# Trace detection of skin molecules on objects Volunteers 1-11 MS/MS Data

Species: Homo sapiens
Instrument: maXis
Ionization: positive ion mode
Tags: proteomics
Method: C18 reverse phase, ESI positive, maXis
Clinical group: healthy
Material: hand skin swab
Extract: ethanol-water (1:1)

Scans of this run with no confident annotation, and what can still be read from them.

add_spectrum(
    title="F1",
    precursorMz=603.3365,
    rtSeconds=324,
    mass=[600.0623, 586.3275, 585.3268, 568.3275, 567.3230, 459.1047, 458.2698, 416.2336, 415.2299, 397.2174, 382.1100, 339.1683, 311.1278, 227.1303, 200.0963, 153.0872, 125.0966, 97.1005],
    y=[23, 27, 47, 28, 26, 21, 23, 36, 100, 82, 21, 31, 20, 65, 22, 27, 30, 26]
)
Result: Low-mass fragments fit 125.0966 C8H13O+, 97.1005 C7H13+.

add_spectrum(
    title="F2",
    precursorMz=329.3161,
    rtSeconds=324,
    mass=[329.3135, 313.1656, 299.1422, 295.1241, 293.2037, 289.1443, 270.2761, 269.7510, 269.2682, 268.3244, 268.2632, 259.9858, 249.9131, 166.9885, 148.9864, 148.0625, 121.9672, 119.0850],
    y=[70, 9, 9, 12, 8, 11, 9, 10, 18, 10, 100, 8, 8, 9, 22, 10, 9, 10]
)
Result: Low-mass fragments fit 119.0850 C9H11+.

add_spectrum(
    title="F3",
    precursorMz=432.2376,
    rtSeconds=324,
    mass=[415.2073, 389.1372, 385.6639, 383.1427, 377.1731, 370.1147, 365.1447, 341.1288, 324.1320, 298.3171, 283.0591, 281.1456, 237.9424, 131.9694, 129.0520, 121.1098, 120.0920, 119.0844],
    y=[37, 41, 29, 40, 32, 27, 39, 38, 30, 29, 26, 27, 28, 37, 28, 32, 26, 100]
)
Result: Mass differences fit NH3 to 415.2073.

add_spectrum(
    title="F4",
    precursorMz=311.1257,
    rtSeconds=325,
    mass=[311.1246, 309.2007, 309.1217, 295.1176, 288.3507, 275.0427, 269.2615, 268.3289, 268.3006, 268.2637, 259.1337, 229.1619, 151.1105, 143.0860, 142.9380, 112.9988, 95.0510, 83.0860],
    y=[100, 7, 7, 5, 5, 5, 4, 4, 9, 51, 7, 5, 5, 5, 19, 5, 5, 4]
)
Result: Low-mass fragments fit 143.0860 C11H11+, 83.0860 C6H11+.

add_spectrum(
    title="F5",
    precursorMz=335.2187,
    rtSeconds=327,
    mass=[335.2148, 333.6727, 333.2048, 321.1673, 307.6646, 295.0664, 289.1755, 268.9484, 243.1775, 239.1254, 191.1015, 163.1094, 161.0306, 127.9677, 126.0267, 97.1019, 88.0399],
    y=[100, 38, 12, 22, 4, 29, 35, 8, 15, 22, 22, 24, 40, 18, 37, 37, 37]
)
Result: Mass differences fit C2H6O to 289.1755. Low-mass fragments fit 97.1019 C7H13+, 88.0399 C3H6NO2+.

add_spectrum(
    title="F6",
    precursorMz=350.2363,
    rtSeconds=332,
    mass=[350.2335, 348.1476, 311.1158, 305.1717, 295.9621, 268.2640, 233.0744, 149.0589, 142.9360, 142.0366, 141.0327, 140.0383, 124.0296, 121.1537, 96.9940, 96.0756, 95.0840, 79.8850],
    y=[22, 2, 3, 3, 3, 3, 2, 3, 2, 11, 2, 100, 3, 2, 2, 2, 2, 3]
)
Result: Ion formula probably C20H32NO4+. Much of the strong signal is not assigned to this ion.

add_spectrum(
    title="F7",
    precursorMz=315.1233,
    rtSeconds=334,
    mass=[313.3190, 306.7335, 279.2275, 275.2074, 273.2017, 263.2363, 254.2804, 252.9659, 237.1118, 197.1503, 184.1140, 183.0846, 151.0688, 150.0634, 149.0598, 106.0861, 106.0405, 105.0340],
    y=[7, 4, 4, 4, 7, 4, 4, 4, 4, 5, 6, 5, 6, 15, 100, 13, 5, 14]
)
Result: [M+H]+ of C18H18O5; best candidate, uncertain: Diethylene glycol dibenzoate, O=C(OCCOCCOC(=O)c1ccccc1)c1ccccc1. This scan alone may not settle the call.
Ranked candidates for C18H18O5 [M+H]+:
Diethylene glycol dibenzoate, O=C(OCCOCCOC(=O)c1ccccc1)c1ccccc1: 0.63
something else: 0.37
Assigned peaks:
149.0598 = C9H9O2+ (C9H10O3 lost)
105.0340 = C7H5O+

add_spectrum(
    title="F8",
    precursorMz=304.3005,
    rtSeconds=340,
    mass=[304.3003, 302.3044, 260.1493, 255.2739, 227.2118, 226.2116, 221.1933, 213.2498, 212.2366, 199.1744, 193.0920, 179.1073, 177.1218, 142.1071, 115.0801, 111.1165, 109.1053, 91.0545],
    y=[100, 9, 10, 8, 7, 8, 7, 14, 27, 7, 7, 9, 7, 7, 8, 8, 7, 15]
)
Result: Ion formula probably C21H38N+. This scan alone may not settle the call.

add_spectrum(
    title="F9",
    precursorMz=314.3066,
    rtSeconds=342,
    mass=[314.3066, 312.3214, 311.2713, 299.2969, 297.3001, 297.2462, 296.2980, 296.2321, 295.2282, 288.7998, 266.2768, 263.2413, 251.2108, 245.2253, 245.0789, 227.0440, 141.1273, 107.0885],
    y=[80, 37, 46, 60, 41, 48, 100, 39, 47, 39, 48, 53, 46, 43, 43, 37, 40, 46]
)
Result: Ion formula probably C19H40NO2+. Much of the strong signal is not assigned to this ion.

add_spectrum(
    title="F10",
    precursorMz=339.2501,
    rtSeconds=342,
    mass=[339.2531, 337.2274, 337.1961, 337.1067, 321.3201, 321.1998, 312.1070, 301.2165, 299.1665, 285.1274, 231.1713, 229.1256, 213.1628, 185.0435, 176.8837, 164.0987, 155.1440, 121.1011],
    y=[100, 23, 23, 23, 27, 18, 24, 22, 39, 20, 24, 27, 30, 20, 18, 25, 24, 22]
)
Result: Low-mass fragments fit 155.1440 C10H19O+, 121.1011 C9H13+.

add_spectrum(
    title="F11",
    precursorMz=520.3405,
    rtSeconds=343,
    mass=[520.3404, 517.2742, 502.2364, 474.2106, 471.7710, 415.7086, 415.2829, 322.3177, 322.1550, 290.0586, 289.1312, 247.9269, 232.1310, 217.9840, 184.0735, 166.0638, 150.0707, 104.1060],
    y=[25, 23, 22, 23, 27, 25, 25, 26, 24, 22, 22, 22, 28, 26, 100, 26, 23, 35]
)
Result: Ion formula probably C26H51NO7P+. This scan alone may not settle the call.

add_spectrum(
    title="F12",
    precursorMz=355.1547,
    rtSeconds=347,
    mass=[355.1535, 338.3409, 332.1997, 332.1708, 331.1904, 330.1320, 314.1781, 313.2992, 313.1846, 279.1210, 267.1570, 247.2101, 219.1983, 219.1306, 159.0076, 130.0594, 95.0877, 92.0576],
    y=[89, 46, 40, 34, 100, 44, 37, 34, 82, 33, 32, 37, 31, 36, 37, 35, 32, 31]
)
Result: No confident match or formula.

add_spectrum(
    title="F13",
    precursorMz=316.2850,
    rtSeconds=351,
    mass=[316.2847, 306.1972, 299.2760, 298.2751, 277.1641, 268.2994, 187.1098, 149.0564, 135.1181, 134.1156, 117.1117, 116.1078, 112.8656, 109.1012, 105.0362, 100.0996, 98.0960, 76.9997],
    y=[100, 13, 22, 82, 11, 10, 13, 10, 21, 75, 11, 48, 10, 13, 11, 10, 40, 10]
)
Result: Ion formula probably C18H38NO3+. This scan alone may not settle the call.

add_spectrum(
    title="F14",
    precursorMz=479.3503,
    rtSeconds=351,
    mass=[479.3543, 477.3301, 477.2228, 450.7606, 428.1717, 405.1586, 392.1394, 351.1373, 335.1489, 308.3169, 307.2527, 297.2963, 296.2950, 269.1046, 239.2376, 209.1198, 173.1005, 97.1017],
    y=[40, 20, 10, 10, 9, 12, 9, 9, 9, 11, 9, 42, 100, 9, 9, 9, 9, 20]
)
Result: Low-mass fragments fit 97.1017 C7H13+.

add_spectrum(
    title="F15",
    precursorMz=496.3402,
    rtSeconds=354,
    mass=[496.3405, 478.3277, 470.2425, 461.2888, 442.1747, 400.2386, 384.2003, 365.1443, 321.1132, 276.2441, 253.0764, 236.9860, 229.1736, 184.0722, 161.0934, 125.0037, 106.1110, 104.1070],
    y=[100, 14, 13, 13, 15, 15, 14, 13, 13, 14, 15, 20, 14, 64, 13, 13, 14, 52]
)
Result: Ion formula probably C24H51NO7P+. This scan alone may not settle the call.

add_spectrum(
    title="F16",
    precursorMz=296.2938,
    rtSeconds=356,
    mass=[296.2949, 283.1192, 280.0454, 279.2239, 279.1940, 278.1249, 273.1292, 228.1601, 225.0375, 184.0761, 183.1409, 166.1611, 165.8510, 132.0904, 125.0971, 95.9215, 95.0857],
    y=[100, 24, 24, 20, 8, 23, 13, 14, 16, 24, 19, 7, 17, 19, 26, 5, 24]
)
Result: Low-mass fragments fit 125.0971 C8H13O+, 95.0857 C7H11+.

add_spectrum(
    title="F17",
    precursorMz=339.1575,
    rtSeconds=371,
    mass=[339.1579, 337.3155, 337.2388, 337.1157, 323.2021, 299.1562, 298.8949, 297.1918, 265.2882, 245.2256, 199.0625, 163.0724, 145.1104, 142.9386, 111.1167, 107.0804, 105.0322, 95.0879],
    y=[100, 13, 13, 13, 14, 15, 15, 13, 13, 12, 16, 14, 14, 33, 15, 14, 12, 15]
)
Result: Low-mass fragments fit 111.1167 C8H15+, 107.0804 C3H11N2O2+.

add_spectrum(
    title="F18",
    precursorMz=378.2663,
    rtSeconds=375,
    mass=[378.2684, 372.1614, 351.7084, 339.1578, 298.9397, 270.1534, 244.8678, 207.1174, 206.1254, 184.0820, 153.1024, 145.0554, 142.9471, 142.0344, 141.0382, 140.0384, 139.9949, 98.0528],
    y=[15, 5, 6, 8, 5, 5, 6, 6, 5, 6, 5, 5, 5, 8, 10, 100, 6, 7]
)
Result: Ion formula probably C22H36NO4+. Much of the strong signal is not assigned to this ion.

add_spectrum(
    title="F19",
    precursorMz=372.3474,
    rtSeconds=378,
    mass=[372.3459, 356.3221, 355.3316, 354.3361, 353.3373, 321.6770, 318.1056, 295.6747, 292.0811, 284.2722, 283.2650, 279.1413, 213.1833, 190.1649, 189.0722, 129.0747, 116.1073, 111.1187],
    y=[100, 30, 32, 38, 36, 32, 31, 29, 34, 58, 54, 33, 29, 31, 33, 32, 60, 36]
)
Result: Ion formula probably C22H46NO3+. This scan alone may not settle the call. Much of the strong signal is not assigned to this ion.

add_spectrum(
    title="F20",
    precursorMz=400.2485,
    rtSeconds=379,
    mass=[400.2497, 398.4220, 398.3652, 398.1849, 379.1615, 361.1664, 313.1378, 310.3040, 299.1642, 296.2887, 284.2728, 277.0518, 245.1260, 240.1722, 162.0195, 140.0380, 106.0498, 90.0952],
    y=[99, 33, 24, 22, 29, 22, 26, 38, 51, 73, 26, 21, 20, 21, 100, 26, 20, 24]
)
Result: Low-mass fragments fit 106.0498 C3H8NO3+.

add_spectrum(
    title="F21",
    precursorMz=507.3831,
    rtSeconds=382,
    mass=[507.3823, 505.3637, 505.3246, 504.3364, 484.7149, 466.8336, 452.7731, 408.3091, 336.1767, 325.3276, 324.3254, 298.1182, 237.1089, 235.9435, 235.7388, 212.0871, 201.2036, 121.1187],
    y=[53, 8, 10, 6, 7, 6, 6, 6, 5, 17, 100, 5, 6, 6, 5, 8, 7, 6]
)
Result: [M+H]+ of C26H54N2O5S; a weak lead is CCCCCCCCCCCCCCCCCC(=O)NCCC[N+](C)(C)CC(O)CS(=O)(=O)[O-] or something close to it. This scan alone may not settle the call.
Ranked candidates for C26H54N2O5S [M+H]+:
CCCCCCCCCCCCCCCCCC(=O)NCCC[N+](C)(C)CC(O)CS(=O)(=O)[O-]: 0.60
something else: 0.40
Assigned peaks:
507.3823 = C26H55N2O5S+ (precursor)
324.3254 = C21H42NO+ (C5H13NO4S lost)

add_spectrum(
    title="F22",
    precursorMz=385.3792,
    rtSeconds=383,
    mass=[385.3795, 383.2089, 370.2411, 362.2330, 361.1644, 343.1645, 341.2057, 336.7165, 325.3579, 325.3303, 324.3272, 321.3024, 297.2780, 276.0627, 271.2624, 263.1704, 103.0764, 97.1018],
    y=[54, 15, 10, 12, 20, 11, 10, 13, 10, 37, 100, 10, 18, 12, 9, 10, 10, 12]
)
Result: Low-mass fragments fit 103.0764 C5H11O2+, 97.1018 C7H13+.

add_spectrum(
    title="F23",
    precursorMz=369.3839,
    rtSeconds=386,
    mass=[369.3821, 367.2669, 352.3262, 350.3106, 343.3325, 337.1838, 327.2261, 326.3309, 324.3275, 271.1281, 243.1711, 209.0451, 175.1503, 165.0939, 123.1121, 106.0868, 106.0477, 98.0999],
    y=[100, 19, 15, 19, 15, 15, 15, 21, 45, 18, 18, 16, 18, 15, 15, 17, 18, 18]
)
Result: Low-mass fragments fit 106.0868 C4H12NO2+.

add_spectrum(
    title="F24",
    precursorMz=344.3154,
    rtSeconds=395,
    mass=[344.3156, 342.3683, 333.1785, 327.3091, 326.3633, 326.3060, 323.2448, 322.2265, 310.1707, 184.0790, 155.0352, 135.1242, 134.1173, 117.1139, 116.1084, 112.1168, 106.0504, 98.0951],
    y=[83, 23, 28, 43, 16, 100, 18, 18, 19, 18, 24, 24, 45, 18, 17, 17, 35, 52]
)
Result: Low-mass fragments fit 134.1173 C6H16NO2+, 117.1139 C4H13N4+, 106.0504 C3H8NO3+.

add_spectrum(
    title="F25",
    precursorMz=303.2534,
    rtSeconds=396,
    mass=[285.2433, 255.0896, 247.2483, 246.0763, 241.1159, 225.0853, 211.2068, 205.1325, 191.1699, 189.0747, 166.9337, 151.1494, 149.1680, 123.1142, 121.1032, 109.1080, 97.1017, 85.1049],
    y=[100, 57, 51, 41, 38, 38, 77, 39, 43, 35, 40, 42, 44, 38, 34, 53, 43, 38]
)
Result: Composition C17H35O4+; not identified further. This scan alone may not settle the call. Much of the strong signal is not assigned to this ion.
